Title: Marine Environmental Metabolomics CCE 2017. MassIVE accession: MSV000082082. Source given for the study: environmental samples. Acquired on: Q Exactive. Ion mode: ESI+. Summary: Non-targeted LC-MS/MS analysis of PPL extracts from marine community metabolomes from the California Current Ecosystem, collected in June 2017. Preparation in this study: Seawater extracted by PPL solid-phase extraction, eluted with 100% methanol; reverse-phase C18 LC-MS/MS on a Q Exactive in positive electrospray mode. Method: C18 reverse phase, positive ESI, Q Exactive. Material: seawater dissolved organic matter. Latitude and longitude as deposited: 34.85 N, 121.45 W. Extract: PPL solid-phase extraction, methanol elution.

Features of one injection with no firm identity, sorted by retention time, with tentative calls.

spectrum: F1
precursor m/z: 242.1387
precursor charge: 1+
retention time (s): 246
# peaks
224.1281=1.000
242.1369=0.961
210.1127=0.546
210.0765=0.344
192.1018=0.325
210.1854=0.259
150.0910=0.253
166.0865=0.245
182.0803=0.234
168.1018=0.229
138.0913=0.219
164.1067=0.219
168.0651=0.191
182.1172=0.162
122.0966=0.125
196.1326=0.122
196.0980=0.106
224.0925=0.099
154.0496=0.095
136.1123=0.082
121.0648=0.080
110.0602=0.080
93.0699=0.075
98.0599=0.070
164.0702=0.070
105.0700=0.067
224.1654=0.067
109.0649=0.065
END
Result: Low-mass fragments fit 138.0913 C8H12NO+, 136.1123 C9H14N+, 122.0966 C8H12N+, 121.0648 C8H9O+, 110.0602 C6H8NO+, 105.0700 C8H9+, 98.0599 C5H8NO+, 93.0699 C7H9+.

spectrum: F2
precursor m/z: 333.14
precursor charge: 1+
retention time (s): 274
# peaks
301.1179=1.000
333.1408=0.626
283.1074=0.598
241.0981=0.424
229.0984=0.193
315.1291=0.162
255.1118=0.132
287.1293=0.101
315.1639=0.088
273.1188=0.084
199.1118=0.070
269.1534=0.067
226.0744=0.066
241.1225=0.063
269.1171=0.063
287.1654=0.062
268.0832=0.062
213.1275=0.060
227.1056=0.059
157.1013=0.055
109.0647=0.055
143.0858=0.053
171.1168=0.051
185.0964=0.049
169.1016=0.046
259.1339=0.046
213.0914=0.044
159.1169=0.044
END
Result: Low-mass fragments fit 143.0858 C11H11+, 109.0647 C7H9O+.

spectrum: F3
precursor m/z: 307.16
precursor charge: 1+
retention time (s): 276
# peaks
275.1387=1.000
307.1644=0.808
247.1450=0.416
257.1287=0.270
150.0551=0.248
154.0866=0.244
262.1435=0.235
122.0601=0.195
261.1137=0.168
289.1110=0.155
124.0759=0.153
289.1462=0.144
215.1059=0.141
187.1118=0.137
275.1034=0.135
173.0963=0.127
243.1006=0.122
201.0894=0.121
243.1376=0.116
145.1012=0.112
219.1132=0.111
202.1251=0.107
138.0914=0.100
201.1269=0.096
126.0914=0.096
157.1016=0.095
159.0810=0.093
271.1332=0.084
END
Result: Low-mass fragments fit 138.0914 C8H12NO+, 126.0914 C7H12NO+, 124.0759 C7H10NO+, 122.0601 C7H8NO+.

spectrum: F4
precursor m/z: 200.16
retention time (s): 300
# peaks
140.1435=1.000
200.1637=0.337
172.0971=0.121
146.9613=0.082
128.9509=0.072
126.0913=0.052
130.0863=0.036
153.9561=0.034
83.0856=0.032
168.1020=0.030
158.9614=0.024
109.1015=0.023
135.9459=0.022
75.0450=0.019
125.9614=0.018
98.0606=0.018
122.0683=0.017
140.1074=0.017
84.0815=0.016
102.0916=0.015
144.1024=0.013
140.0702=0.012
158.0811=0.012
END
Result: No annotation.

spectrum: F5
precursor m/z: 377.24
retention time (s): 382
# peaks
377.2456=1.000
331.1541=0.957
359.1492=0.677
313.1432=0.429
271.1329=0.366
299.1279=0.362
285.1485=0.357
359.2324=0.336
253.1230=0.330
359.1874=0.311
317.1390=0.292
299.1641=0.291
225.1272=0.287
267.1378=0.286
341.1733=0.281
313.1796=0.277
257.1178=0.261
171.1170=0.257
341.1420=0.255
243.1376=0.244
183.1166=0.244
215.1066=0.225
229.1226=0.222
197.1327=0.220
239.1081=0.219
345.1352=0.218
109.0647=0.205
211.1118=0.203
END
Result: Low-mass fragments fit 171.1170 C13H15+, 109.0647 C7H9O+.

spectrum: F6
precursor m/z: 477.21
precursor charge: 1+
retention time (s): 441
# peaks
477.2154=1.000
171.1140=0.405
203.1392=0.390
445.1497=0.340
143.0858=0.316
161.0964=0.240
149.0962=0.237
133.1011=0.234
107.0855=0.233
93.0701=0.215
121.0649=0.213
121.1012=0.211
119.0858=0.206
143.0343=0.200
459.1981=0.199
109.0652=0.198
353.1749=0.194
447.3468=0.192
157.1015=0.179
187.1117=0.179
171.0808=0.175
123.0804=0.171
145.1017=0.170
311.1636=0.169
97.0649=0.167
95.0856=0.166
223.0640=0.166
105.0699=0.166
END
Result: Low-mass fragments fit 149.0962 C10H13O+, 143.0858 C11H11+, 143.0343 C6H7O4+, 121.1012 C9H13+, 121.0649 C8H9O+, 119.0858 C9H11+, 107.0855 C8H11+, 93.0701 C7H9+.

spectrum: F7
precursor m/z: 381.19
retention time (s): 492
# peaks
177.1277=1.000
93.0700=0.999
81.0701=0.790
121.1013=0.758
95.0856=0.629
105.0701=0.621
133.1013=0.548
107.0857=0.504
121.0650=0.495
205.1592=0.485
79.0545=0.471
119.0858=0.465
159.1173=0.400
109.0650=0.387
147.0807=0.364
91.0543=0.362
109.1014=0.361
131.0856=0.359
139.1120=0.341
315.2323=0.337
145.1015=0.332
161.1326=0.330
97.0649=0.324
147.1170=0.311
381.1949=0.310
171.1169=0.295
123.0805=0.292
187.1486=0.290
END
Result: Low-mass fragments fit 121.1013 C9H13+, 121.0650 C8H9O+, 107.0857 C8H11+, 105.0701 C8H9+, 95.0856 C7H11+, 93.0700 C7H9+, 81.0701 C6H9+, 79.0545 C6H7+.

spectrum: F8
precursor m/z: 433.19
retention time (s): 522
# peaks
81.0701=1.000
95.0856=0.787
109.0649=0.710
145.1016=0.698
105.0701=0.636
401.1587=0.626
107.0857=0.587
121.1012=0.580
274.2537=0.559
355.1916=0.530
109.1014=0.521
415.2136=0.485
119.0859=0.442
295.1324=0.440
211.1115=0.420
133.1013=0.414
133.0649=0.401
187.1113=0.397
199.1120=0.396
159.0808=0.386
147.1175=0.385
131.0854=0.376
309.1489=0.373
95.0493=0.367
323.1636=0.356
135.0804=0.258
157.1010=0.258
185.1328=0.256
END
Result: Low-mass fragments fit 121.1012 C9H13+, 119.0859 C9H11+, 109.1014 C8H13+, 109.0649 C7H9O+, 107.0857 C8H11+, 105.0701 C8H9+, 95.0856 C7H11+, 81.0701 C6H9+.

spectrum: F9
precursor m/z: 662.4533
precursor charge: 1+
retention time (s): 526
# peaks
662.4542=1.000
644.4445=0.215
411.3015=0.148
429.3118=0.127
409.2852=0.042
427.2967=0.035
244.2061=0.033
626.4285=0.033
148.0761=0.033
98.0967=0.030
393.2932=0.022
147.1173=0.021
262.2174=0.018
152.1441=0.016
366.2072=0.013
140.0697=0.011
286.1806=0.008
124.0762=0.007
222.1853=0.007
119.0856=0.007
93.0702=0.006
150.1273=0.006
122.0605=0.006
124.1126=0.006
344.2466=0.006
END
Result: Low-mass fragments fit 152.1441 C10H18N+, 147.1173 C11H15+, 98.0967 C6H12N+.

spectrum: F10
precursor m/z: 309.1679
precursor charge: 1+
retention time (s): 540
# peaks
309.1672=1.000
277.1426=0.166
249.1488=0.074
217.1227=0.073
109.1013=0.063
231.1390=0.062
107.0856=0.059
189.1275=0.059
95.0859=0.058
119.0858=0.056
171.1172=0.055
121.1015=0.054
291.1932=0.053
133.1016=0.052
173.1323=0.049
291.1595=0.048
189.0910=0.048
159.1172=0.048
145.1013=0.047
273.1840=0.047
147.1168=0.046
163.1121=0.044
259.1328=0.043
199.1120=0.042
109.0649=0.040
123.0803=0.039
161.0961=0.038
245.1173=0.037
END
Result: Low-mass fragments fit 173.1323 C13H17+, 171.1172 C13H15+, 159.1172 C12H15+, 121.1015 C9H13+, 119.0858 C9H11+, 109.1013 C8H13+, 107.0856 C8H11+, 95.0859 C7H11+.

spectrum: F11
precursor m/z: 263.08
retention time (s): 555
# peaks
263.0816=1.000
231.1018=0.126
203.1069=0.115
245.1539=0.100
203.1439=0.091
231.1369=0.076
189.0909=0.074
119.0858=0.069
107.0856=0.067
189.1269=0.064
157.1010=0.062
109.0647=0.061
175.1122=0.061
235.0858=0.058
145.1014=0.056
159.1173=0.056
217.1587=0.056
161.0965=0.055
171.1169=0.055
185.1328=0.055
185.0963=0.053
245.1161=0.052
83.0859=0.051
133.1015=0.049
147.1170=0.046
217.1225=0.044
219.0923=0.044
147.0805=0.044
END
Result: Low-mass fragments fit 109.0647 C7H9O+, 107.0856 C8H11+, 83.0859 C6H11+.

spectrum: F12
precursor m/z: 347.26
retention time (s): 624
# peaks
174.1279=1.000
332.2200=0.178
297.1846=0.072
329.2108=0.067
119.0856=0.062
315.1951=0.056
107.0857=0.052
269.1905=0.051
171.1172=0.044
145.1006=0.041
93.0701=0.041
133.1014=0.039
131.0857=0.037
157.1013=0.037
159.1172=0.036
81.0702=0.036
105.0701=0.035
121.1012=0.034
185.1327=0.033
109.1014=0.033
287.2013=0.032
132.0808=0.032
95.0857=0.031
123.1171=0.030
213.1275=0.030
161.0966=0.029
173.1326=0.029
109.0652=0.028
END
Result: Low-mass fragments fit 119.0856 C9H11+, 107.0857 C8H11+.

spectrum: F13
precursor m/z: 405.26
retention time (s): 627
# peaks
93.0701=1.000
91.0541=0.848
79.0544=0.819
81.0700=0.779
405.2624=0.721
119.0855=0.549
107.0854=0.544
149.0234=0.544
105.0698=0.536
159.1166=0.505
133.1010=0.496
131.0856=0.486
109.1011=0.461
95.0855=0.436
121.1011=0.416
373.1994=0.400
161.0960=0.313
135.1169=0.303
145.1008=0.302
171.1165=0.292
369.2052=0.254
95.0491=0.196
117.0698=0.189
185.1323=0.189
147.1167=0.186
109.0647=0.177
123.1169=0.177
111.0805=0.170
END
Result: Low-mass fragments fit 159.1166 C12H15+, 119.0855 C9H11+, 107.0854 C8H11+, 105.0698 C8H9+, 93.0701 C7H9+, 91.0541 C7H7+, 81.0700 C6H9+, 79.0544 C6H7+. Commonly read as 91.0541 (benzyl or tropylium), though other structures fit.

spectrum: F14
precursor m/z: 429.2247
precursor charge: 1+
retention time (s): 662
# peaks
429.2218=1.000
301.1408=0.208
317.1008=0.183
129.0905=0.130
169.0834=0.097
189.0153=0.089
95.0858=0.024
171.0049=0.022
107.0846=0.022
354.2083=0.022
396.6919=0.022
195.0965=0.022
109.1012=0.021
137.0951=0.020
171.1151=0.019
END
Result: Low-mass fragments fit 109.1012 C8H13+, 95.0858 C7H11+.

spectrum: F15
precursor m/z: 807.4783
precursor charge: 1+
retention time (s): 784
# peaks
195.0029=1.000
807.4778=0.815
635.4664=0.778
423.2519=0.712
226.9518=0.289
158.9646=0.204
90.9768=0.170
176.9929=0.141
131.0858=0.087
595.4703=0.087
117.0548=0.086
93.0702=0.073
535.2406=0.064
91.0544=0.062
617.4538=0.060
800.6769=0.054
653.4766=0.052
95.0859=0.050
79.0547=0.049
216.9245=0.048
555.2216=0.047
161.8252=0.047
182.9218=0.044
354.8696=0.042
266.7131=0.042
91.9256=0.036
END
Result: Low-mass fragments fit 131.0858 C10H11+, 117.0548 C5H9O3+, 95.0859 C7H11+, 93.0702 C7H9+, 91.0544 C7H7+.
